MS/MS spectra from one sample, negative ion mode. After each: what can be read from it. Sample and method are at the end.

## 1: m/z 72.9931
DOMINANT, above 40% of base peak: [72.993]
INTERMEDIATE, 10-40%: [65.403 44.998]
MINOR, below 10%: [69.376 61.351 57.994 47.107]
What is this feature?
C2HO3-; most likely C2H2O3 as [M-H]-. No structure assigned. The spectrum may be mixed. RT 396 s. Collision energy 30.

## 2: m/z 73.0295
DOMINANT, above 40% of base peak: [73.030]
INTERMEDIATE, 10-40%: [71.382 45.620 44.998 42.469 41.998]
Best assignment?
C3H5O2-; most likely C3H6O2 as [M-H]-. No structure assigned. The spectrum may be mixed. RT 397 s. Collision energy 30.

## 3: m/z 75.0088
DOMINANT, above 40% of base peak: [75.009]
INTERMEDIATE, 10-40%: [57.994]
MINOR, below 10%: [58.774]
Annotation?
Ion formula probably C2H3O3-. This scan alone may not settle the call. The spectrum may be mixed. RT 398 s. Collision energy 30.

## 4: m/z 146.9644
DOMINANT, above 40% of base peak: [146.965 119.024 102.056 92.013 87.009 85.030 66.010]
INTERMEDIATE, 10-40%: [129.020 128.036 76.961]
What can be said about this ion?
Ion formula probably C3HClF3O-. What was isolated is the M+2 isotope of that ion. The spectrum may be mixed. RT 399 s. Collision energy 30.

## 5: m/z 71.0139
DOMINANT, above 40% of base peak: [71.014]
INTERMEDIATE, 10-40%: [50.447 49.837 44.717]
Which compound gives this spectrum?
Ion formula probably C3H3O2-. Possibly formed in the source. RT 399 s. Collision energy 30.

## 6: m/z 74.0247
DOMINANT, above 40% of base peak: [74.025 [C2H4NO2- precursor]]
MINOR, below 10%: [70.228 58.791 57.993 [CNO2- (loss of CH4)] 46.856 44.998 [CHO2- (loss of CH3N)] 41.998 [CNO- (loss of CH4O)]]
Which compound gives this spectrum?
C2H4NO2-; most likely C2H5NO2 as [M-H]-. No structure assigned. RT 401 s. Collision energy 30.
Structure candidates for C2H5NO2 [M-H]-, most likely first: Acetohydroxamic acid, CC(=O)NO: 0.42; Glycine, NCC(=O)O: 0.05; something else: 0.53

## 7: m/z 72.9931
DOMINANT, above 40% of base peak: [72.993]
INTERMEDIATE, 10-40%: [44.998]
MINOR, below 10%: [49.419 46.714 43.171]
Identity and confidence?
Ion formula C2HO3-; adduct and structure open. This scan alone may not settle the call. The spectrum may be mixed. RT 402 s. Collision energy 30.

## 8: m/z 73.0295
DOMINANT, above 40% of base peak: [73.029 [C3H5O2- precursor]]
INTERMEDIATE, 10-40%: [50.050 44.998 [CHO2- (loss of C2H4)]]
What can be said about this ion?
Ion formula C3H5O2-; adduct and structure open. The spectrum may be mixed. RT 403 s. Collision energy 30.
Structure candidates for C3H6O2 [M-H]-, most likely first: propionate, CCC(=O)O: 0.08; Hydroxyacetone, CC(=O)CO: 0.03; something else: 0.89

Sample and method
Mass spectrometer: Thermo Orbitrap Exploris 120
Preparation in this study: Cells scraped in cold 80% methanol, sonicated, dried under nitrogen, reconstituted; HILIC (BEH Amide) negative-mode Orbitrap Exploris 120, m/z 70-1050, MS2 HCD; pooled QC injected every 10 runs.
Run type: pooled QC
Run details: chromatography: HILIC; ACQUITY UPLC BEH Amide (150 x 2.1 mm, 1.7 μm); material: Tumor cells
Data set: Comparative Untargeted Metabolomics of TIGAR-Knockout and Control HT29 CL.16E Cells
